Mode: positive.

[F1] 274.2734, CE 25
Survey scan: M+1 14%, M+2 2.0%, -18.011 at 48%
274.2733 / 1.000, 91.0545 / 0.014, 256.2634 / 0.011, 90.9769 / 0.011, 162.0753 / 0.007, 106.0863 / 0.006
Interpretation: Composition C16H36NO2+; not identified further. It comes off at 4.0 min.

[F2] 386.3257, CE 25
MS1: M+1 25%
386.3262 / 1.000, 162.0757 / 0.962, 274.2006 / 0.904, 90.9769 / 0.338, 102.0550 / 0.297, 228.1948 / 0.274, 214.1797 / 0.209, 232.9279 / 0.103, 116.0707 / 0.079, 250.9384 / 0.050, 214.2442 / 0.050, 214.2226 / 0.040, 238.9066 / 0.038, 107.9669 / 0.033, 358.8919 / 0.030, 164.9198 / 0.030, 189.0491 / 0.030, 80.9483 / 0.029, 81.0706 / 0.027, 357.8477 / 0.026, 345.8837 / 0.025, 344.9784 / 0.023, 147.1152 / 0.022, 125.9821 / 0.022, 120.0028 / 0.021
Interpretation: Low-mass fragments fit 116.0707 C5H10NO2+, 102.0550 C4H8NO2+. No confident formula. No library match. It comes off at 3.9 min.

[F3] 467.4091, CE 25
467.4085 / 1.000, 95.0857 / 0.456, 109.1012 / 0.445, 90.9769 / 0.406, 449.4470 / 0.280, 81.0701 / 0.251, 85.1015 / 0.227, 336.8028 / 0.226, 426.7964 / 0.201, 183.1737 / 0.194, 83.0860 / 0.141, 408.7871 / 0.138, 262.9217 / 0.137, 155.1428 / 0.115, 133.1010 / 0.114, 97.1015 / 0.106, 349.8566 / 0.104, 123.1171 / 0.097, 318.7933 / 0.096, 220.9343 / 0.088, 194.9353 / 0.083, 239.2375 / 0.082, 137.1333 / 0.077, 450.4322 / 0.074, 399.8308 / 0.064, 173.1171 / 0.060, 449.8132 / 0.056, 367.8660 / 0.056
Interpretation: Ion formula probably C29H55O4+. The spectrum may be mixed. It comes off at 3.9 min.
Annotated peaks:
- 81.0701: C6H9+
- 83.0860: C6H11+
- 85.1015: C6H13+
- 95.0857: C7H11+
- 97.1015: C7H13+
- 109.1012: C8H13+
- 123.1171: C9H15+
- 133.1010: C10H13+
- 137.1333: C10H17+
- 155.1428: C10H19O+
- 173.1171: C9H17O3+
- 183.1737: C12H23O+
- 239.2375: C16H31O+
- 467.4085: precursor

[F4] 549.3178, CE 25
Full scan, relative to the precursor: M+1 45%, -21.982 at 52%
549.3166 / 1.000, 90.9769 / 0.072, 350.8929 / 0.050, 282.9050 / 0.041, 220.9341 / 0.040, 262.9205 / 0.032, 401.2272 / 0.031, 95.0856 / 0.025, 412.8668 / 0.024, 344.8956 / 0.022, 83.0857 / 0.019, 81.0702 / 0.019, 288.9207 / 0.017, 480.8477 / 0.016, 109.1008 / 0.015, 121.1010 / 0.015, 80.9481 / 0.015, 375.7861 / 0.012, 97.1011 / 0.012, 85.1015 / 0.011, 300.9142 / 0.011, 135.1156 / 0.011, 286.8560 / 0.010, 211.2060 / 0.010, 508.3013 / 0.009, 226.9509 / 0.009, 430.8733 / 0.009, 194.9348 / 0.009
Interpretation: Ion formula probably C32H46NaO6+. Another ion of the same compound would help confirm this. It comes off at 3.9 min.

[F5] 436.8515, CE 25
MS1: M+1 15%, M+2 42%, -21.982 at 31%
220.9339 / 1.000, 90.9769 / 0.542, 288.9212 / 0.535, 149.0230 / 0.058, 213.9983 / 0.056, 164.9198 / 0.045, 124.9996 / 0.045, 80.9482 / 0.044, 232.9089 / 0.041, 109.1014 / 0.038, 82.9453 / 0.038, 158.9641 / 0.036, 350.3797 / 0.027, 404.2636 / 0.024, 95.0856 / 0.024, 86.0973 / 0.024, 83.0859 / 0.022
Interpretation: Likely inorganic or metal-containing ion. It comes off at 3.9 min.

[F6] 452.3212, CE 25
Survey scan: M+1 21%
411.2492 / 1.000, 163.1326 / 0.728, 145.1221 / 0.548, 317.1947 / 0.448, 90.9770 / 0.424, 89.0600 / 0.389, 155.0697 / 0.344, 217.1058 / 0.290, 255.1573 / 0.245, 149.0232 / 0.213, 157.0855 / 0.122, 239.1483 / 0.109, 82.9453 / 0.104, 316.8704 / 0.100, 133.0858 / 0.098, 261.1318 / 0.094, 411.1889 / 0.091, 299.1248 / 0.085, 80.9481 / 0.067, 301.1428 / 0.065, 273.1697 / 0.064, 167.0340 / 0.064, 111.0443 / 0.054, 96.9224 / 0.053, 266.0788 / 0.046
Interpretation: Composition C22H46NO8+; not identified further. It comes off at 3.9 min.

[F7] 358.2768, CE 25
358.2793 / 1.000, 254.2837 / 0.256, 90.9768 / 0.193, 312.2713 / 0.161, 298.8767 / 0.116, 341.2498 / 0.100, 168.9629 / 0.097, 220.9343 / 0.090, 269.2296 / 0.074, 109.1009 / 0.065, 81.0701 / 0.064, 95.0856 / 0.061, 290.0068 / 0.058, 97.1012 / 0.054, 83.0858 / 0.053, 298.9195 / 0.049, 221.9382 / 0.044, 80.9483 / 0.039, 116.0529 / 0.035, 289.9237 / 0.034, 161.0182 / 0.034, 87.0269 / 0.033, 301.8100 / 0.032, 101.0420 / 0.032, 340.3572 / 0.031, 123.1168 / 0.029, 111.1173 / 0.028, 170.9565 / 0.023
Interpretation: C20H40NO2S+; most likely C20H39NO2S as [M+H]+. No structure assigned. The spectrum may be mixed. It comes off at 3.9 min.
Annotated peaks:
- 81.0701: C6H9+
- 83.0858: C6H11+
- 87.0269: C4H7S+
- 95.0856: C7H11+
- 97.1012: C7H13+
- 101.0420: C5H9S+
- 109.1009: C8H13+
- 111.1173: C8H15+
- 116.0529: C5H10NS+
- 123.1168: C9H15+
- 254.2837: C17H36N+
- 269.2296: C17H33S+
- 312.2713: C19H38NS+
- 358.2793: precursor
Candidates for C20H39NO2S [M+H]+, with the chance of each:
- CCCCCCCCCCCCCCCCC1NC(C(=O)O)CS1 (in silico), p=19%
- none of these, p=81%

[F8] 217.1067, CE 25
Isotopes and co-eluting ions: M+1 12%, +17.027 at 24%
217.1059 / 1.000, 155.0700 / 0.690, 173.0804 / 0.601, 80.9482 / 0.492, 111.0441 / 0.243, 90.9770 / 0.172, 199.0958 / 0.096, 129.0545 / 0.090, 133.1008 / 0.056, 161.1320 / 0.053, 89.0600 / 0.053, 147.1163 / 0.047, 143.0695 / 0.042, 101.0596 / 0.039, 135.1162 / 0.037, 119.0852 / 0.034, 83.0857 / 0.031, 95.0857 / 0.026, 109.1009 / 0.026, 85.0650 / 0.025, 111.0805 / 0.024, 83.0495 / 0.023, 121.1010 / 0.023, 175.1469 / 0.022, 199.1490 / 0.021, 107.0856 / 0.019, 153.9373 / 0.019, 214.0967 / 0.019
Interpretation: C10H17O5+; most likely C10H16O5 as [M+H]+. No structure assigned. It comes off at 3.9 min.
Annotated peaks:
- 83.0857: C6H11+
- 89.0600: C4H9O2+
- 101.0596: C5H9O2+
- 111.0441: C6H7O2+
- 119.0852: C9H11+
- 129.0545: C6H9O3+
- 143.0695: C7H11O3+
- 155.0700: C8H11O3+
- 173.0804: C8H13O4+
- 199.0958: C10H15O4+
- 217.1059: precursor
Candidates, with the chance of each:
- Lactone G (AA-DEG), O=C1CCCCC(=O)OCCOCCO1 as [M+H]+, p=29%
- bis(2-hydroxyethyl) hexanedioate, O=C(CCCCC(=O)OCCO)OCCO as [M+H-H2O]+, p=5%
- none of these, p=66%

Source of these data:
Sample origin: Homo sapiens
Acquired on: ABI Sciex 6600 TripleTOF
Strain: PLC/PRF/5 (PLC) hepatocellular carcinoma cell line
Material: Cultured cells
Genotype: wild type
This injection: chromatography: HILIC; ACQUITY UPLC BEH Amide (100 x 2.1mm,1.7um)
Study: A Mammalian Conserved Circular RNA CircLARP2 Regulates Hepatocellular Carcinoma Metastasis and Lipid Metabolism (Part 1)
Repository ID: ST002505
